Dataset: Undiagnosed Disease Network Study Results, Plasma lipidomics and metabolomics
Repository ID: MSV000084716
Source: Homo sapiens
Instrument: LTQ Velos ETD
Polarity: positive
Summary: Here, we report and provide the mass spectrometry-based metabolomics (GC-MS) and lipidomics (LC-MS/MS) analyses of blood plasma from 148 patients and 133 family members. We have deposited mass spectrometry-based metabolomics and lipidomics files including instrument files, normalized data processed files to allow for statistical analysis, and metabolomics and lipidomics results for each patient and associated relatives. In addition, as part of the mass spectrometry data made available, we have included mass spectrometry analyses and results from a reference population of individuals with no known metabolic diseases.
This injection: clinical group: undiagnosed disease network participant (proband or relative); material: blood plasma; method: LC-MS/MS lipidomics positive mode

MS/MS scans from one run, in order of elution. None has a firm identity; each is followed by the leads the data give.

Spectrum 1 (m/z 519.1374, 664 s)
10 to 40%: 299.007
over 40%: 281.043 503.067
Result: Likely siloxane background ion. This scan alone may not settle the call.

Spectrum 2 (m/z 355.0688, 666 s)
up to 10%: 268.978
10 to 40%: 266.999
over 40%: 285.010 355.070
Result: Likely siloxane background ion.

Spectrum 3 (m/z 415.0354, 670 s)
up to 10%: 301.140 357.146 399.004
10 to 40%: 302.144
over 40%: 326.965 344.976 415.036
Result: Likely inorganic or metal-containing ion.

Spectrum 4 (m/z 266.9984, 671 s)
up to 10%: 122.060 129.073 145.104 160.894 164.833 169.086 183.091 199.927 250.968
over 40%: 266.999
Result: Formula: undetermined. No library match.

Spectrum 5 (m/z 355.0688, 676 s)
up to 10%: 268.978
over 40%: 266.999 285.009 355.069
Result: Likely siloxane background ion.

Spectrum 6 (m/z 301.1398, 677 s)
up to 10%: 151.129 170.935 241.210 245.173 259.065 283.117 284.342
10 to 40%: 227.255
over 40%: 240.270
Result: Ion formula probably C16H22NaO4+. This scan alone may not settle the call.

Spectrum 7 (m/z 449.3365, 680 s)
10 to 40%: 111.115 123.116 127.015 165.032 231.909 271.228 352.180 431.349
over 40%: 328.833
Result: Ion formula probably C26H45N2O4+. This scan alone may not settle the call.

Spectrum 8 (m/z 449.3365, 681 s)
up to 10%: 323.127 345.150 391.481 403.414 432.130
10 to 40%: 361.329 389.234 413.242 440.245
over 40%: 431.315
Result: Ion formula probably C26H45N2O4+. This scan alone may not settle the call. Some main peaks are unassigned, so the spectrum may be mixed.

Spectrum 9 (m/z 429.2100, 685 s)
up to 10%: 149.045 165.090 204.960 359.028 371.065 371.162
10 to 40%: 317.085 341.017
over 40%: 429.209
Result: Likely siloxane background ion. This scan alone may not settle the call.

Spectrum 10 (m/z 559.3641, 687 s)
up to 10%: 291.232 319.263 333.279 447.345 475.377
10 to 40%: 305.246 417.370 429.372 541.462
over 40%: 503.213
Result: Formula: undetermined. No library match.

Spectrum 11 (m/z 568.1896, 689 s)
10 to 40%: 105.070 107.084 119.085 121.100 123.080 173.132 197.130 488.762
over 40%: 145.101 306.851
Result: Low-mass fragments fit 173.132 C13H17+, 145.101 C11H13+, 123.080 C8H11O+, 119.085 C9H11+, 105.070 C8H9+. Formula: undetermined. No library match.

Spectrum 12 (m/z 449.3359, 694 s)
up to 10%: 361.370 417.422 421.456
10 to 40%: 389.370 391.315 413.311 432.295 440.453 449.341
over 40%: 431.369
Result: Ion formula probably C26H45N2O4+. This scan alone may not settle the call. Some main peaks are unassigned, so the spectrum may be mixed.

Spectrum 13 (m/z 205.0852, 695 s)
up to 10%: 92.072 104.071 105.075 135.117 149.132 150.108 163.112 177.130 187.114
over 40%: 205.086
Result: Ion formula probably C12H13O3+. This scan alone may not settle the call.

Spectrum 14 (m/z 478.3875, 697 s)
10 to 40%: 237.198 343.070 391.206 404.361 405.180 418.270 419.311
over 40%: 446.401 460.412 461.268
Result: Ion formula probably C29H52NO4+. Some main peaks are unassigned, so the spectrum may be mixed.

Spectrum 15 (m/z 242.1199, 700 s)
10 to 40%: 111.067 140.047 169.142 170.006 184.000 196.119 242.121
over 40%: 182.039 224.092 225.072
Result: Ion formula probably C12H20NO2S+. This scan alone may not settle the call. Some main peaks are unassigned, so the spectrum may be mixed.

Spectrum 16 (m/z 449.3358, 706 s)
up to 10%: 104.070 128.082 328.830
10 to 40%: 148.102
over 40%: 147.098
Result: Ion formula probably C26H45N2O4+. This scan alone may not settle the call. Some main peaks are unassigned, so the spectrum may be mixed.

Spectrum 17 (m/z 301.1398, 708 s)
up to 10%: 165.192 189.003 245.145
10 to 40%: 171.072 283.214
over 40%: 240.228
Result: Composition C16H22NaO4+; not identified further. This scan alone may not settle the call.

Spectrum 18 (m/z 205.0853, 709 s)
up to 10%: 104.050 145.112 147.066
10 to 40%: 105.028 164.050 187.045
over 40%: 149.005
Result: Ion formula probably C12H13O3+. This scan alone may not settle the call. Some main peaks are unassigned, so the spectrum may be mixed.

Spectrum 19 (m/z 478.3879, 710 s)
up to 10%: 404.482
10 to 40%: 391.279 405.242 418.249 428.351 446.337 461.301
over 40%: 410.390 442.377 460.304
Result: Ion formula probably C29H52NO4+. This scan alone may not settle the call. Some main peaks are unassigned, so the spectrum may be mixed.

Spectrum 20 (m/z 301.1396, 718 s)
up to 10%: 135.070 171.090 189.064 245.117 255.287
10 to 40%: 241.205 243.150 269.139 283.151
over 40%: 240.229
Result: Composition C16H22NaO4+; not identified further. This scan alone may not settle the call.

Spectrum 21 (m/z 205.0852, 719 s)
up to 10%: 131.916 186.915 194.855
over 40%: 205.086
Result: Ion formula probably C12H13O3+.

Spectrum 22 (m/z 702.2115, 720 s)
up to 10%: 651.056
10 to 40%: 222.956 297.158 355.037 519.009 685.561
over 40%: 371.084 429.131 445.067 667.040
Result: Likely siloxane background ion. This scan alone may not settle the call.

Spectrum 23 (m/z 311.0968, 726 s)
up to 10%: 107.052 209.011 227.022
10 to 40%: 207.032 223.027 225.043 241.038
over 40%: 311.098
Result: Likely siloxane background ion.

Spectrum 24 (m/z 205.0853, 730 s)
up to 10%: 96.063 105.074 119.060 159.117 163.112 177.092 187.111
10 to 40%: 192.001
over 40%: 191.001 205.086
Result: Ion formula probably C12H13O3+. This scan alone may not settle the call.

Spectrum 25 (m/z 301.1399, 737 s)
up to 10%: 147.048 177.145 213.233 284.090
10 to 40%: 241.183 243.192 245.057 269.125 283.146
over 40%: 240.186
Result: Composition C16H22NaO4+; not identified further. This ion alone may not settle the call.

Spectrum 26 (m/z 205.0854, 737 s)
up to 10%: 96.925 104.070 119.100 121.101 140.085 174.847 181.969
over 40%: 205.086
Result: Ion formula probably C12H13O3+. This scan alone may not settle the call.

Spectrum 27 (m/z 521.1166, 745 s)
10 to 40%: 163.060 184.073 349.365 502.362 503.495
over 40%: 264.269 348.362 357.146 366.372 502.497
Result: Formula: undetermined. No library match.

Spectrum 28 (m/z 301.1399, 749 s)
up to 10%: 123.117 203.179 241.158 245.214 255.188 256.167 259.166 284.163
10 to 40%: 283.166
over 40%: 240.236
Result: Ion formula probably C16H22NaO4+. This scan alone may not settle the call.

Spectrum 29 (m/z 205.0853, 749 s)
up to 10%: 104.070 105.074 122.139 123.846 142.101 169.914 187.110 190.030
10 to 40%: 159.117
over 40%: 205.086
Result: Ion formula probably C12H13O3+. This scan alone may not settle the call.

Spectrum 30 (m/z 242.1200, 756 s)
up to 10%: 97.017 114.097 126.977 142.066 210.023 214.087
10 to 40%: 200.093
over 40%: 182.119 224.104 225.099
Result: Ion formula probably C12H20NO2S+. This scan alone may not settle the call. Some main peaks are unassigned, so the spectrum may be mixed.
